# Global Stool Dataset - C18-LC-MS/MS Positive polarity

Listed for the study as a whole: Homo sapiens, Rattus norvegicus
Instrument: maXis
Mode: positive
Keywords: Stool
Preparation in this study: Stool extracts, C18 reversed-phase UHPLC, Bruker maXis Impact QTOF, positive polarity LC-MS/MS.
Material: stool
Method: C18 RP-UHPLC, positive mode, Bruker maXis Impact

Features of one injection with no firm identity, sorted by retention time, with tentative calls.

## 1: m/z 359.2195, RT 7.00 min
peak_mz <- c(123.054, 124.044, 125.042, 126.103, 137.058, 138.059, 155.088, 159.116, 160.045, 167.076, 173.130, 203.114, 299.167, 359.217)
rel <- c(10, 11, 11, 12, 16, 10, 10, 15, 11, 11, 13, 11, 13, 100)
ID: Ion formula C20H32NaO4+; adduct and structure open. A better scan would help confirm this.

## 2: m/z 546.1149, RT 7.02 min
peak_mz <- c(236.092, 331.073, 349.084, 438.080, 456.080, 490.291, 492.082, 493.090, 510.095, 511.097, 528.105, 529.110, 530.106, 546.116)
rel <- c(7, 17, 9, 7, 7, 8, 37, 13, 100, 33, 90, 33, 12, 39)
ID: Ion C27H20N3O10+, likely [M+H]+ of C27H19N3O10; structure open. (p = 0.85).
Structure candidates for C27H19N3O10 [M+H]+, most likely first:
- 0.13 O=C(O)c1cc(N=C2C=C(Nc3ccc(O)c(C(=O)O)c3)C(=Nc3ccc(O)c(C(=O)O)c3)C=C2O)ccc1O
- 0.87 none of these
Peak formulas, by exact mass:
- 438.080 C22H16NO9+
- 456.080 C24H14N3O7+ loss of C3H6O3
- 492.082 C27H14N3O7+ loss of 3 H2O
- 510.095 C27H16N3O8+ loss of 2 H2O
- 528.105 C27H18N3O9+ loss of H2O
- 546.116 C27H20N3O10+ precursor

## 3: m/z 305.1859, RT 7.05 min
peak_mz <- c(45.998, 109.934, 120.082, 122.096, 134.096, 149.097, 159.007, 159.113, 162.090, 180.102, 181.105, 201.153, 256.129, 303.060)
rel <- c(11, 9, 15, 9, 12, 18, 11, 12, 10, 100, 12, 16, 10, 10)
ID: Ion formula probably C17H25N2O3+. (p = 0.59).
Peak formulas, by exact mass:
- 122.096 C8H12N+
- 134.096 C9H12N+
- 149.097 C10H13O+
- 159.113 C7H15N2O2+
- 162.090 C10H12NO+
- 180.102 C10H14NO2+

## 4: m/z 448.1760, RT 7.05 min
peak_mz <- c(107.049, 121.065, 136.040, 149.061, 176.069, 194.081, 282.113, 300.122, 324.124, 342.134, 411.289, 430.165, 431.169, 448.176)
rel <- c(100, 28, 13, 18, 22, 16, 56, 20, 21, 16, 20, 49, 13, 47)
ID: Ion C26H26NO6+, likely [M+H]+ of C26H25NO6; structure open. (p = 0.71).
Peak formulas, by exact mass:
- 107.049 C7H7O+
- 121.065 C8H9O+
- 136.040 C7H6NO2+
- 149.061 C9H9O2+
- 176.069 C10H10NO2+
- 194.081 C10H12NO3+
- 282.113 C17H16NO3+
- 300.122 C17H18NO4+
- 324.124 C19H18NO4+
- 342.134 C19H20NO5+
- 430.165 C26H24NO5+ loss of H2O
- 448.176 C26H26NO6+ precursor

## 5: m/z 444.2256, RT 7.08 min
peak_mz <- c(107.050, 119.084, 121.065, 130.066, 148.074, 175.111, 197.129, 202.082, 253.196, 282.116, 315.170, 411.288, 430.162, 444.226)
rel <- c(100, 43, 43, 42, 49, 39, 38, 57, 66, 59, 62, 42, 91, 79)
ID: Ion C25H31N3NaO3+, likely [M+Na]+ of C25H31N3O3; structure open. Another ion of the same compound would help confirm this. (p = 0.78).
Peak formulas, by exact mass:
- 107.050 C7H7O+
- 119.084 C9H11+
- 121.065 C8H9O+
- 148.074 C7H11NNaO+
- 175.111 C12H15O+
- 202.082 C10H13NNaO2+
- 253.196 C19H25+
- 444.226 C25H31N3NaO3+ precursor

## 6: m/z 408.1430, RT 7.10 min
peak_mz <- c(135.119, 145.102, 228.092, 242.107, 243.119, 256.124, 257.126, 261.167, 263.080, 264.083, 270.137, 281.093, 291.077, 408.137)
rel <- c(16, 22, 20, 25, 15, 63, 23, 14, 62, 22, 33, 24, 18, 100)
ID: Small ions: 145.102 C11H13+. Formula candidates: C15H26N3O8S+, score 0.09. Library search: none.

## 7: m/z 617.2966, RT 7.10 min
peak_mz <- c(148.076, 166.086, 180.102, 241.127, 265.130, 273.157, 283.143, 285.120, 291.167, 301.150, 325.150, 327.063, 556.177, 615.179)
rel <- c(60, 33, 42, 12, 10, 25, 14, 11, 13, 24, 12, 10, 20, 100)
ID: Ion C34H41N4O7+, likely [M+H]+ of C34H40N4O7; structure open. A better scan would help confirm this. (p = 0.89).
Structure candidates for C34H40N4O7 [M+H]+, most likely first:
- 0.13 CCC1=C(C)C(Cc2[nH]c(C3c4[nH]c(Cc5[nH]c(C=O)c(C)c5CC)c(C)c4C(=O)C3C(=O)O)c(CCC(=O)O)c2C)NC1=O (in silico)
- 0.87 none of these
Peak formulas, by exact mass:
- 148.076 C9H10NO+
- 166.086 C9H12NO2+
- 180.102 C10H14NO2+
- 283.143 C17H19N2O2+
- 291.167 C11H23N4O5+
- 301.150 C12H21N4O5+
- 325.150 C14H21N4O5+

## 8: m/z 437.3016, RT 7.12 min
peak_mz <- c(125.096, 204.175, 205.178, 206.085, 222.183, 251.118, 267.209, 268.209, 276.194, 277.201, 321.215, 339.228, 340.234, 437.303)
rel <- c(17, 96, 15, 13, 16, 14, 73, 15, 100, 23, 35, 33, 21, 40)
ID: Ion formula probably C24H41N2O5+. (p = 0.64).
Peak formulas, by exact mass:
- 125.096 C8H13O+
- 204.175 C14H22N+
- 276.194 C17H26NO2+
- 321.215 C18H29N2O3+
- 339.228 C18H31N2O4+ loss of C6H10O
- 437.303 C24H41N2O5+ precursor

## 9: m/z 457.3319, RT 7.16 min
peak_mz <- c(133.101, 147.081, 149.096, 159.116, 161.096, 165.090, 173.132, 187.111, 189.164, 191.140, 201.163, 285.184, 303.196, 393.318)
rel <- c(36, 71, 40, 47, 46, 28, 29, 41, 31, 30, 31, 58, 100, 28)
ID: Ion formula probably C29H45O4+. (p = 0.82).
Peak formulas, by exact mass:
- 133.101 C10H13+
- 147.081 C10H11O+
- 149.096 C10H13O+
- 159.116 C12H15+
- 161.096 C11H13O+
- 165.090 C10H13O2+
- 173.132 C13H17+
- 187.111 C13H15O+
- 189.164 C14H21+
- 201.163 C15H21+
- 285.184 C19H25O2+
- 303.196 C19H27O3+

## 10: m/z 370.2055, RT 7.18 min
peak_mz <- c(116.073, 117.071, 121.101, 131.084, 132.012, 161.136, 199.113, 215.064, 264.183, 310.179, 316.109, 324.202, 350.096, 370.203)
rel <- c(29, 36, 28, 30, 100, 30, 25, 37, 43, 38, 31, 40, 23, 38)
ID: Ion formula probably C19H32NO4S+. A better scan would help confirm this.

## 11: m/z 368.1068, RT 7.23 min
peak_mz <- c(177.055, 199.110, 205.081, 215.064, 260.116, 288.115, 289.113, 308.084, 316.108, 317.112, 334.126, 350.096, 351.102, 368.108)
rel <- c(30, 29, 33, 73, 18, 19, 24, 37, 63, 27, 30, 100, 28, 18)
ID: Mass differences fit H2O to 350.096, C2H4O2 to 308.084. Formula candidates: C13H19N3NaO8+, score 0.48. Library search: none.

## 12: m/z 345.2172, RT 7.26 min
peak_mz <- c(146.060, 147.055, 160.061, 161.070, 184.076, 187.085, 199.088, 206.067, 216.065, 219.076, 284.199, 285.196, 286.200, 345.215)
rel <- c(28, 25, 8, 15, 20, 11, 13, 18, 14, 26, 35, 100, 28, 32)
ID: Ion C20H29N2O3+, likely [M+H]+ of C20H28N2O3; structure open. (p = 0.85).
Peak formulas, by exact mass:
- 146.060 C9H8NO+
- 147.055 C8H7N2O+
- 161.070 C9H9N2O+
- 184.076 C12H10NO+
- 187.085 C11H11N2O+
- 216.065 C12H10NO3+
- 219.076 C11H11N2O3+
- 284.199 C19H26NO+ loss of CH3NO2
- 285.196 C18H25N2O+ loss of C2H4O2
- 345.215 C20H29N2O3+ precursor

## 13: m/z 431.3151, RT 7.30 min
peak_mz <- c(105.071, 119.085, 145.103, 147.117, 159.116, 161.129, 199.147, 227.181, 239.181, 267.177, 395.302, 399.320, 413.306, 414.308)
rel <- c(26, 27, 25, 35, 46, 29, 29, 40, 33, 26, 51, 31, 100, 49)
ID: Ion formula C27H43O4+; adduct and structure open.

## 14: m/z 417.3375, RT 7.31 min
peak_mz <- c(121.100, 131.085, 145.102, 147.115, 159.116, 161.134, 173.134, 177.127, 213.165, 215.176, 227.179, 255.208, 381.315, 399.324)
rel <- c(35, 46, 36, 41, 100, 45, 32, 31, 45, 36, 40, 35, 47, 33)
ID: Ion formula C27H45O3+; adduct and structure open.

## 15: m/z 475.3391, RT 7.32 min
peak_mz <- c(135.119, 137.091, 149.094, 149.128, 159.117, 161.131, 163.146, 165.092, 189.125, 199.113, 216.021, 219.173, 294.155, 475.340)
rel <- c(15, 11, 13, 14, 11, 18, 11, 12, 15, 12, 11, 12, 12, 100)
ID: Ion formula probably C27H48NaO5+. Another ion of the same compound would help confirm this.

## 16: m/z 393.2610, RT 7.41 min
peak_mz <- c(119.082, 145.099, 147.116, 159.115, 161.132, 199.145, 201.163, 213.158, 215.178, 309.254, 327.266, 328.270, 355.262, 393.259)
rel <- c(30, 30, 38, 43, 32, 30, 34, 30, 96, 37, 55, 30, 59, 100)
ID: Ion formula probably C21H38NaO5+. (p = 0.50).
Peak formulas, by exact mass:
- 147.116 C11H15+
- 161.132 C12H17+
- 201.163 C15H21+
- 393.259 C21H38NaO5+ precursor

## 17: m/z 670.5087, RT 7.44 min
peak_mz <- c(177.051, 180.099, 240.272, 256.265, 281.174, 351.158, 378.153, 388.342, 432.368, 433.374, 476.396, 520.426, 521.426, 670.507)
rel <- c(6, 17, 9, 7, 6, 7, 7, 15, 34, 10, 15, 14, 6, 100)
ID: No confident formula. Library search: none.

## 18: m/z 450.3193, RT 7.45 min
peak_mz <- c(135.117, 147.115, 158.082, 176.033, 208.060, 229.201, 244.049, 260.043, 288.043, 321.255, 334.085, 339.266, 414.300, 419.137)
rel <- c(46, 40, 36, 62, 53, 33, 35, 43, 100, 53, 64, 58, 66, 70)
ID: Ion formula probably C26H44NO5+.

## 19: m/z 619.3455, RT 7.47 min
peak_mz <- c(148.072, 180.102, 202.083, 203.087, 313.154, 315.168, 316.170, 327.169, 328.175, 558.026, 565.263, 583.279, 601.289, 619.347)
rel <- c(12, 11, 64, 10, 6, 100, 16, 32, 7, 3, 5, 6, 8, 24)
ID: [M+Na]+ of C33H48N4O6, probably Stercobilinogen, CCC1C(=O)NC(Cc2[nH]c(Cc3[nH]c(CC4NC(=O)C(C)C4CC)c(C)c3CCC(=O)O)c(CCC(=O)O)c2C)C1C. (p = 0.74).
Structure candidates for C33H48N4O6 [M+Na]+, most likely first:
- 0.74 Stercobilinogen, CCC1C(=O)NC(Cc2[nH]c(Cc3[nH]c(CC4NC(=O)C(C)C4CC)c(C)c3CCC(=O)O)c(CCC(=O)O)c2C)C1C
- 0.26 none of these
Peak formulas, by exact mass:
- 180.102 C10H14NO2+
- 619.347 C33H48N4NaO6+ precursor

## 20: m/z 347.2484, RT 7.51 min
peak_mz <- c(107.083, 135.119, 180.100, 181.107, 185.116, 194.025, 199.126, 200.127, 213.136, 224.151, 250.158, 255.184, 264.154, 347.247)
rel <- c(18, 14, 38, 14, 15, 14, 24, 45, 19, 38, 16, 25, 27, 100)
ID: No confident formula. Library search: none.

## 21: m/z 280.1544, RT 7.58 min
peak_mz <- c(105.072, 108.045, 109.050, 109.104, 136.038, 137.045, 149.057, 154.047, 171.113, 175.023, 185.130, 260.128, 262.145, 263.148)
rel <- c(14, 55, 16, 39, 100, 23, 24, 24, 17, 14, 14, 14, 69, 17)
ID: Ion formula C15H22NO4+; adduct and structure open. Much of the strong signal is not assigned to this ion.

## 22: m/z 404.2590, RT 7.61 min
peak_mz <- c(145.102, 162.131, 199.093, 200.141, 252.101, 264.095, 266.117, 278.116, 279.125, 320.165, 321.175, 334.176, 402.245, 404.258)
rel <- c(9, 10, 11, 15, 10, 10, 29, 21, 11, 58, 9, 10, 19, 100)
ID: Formula candidates: C27H34NO2+, score 0.63. Top candidate: [M+H]+ of C27H33NO2. Under C27H34NO2+: fragment formulas: 320.165 C21H22NO2+, 278.116 C18H16NO2+, 266.117 C17H16NO2+, 252.101 C16H14NO2+, 145.102 C11H13+. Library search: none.

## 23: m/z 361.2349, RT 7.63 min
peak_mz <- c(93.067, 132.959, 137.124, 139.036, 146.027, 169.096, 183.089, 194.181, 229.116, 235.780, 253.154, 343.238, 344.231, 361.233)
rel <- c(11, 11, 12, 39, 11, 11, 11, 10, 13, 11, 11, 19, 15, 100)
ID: Ion formula probably C20H34NaO4+.

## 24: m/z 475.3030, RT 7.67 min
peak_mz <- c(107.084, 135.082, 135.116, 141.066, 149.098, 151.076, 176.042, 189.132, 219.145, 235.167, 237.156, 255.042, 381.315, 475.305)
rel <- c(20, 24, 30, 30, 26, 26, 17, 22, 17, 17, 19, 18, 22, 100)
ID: Ion formula probably C28H43O6+. A better scan would help confirm this. Much of the strong signal is not assigned to this ion.

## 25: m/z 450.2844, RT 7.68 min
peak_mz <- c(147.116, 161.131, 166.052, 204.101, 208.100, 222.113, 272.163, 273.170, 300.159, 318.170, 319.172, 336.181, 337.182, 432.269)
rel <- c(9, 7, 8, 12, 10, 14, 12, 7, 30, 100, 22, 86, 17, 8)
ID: Ion formula probably C25H40NO6+. (p = 0.65).
Peak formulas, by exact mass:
- 147.116 C11H15+
- 161.131 C12H17+
- 204.101 C12H14NO2+
- 222.113 C12H16NO3+
- 272.163 C17H22NO2+
- 273.170 C14H25O5+
- 318.170 C18H24NO4+
- 336.181 C18H26NO5+

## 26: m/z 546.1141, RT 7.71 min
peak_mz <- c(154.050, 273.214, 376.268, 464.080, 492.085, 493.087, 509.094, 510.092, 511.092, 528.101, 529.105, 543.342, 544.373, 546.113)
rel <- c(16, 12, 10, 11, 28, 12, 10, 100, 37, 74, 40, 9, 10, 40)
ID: Ion C27H20N3O10+, likely [M+H]+ of C27H19N3O10; structure open. (p = 0.83).
Structure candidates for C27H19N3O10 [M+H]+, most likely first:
- 0.13 O=C(O)c1cc(N=C2C=C(Nc3ccc(O)c(C(=O)O)c3)C(=Nc3ccc(O)c(C(=O)O)c3)C=C2O)ccc1O
- 0.87 none of these
Peak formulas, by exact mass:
- 154.050 C7H8NO3+
- 492.085 C27H14N3O7+ loss of 3 H2O
- 510.092 C27H16N3O8+ loss of 2 H2O
- 528.101 C27H18N3O9+ loss of H2O
- 546.113 C27H20N3O10+ precursor

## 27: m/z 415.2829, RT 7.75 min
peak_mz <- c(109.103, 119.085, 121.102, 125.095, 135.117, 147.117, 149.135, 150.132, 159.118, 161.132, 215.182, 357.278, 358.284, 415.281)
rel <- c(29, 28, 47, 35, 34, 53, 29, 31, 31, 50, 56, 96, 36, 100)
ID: Likely ChenoDeoxyCholic acid, CC(CCC(=O)O)C1CCC2C3C(O)CC4CC(O)CCC4(C)C3CCC12C or a close isomer (C24H40O4, [M+Na]+).

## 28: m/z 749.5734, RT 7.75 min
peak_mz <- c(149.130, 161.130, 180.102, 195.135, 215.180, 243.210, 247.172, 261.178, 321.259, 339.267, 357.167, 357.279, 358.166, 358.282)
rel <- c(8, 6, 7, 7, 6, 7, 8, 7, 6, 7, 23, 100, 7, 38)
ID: Ion formula probably C48H77O6+. (p = 0.81).
Peak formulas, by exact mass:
- 215.180 C16H23+
- 243.210 C18H27+
- 321.259 C24H33+
- 339.267 C24H35O+
- 357.167 C21H25O5+
- 357.279 C24H37O2+

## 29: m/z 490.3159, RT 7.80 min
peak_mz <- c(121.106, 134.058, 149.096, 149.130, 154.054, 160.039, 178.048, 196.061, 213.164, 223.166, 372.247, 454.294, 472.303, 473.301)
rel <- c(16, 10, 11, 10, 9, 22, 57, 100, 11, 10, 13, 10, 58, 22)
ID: Ion formula probably C28H44NO6+. Another ion of the same compound would help confirm this. (p = 0.68).
Peak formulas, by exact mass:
- 149.096 C10H13O+
- 160.039 C9H6NO2+
- 196.061 C9H10NO4+
- 213.164 C16H21+
- 454.294 C28H40NO4+ loss of 2 H2O
- 472.303 C28H42NO5+ loss of H2O
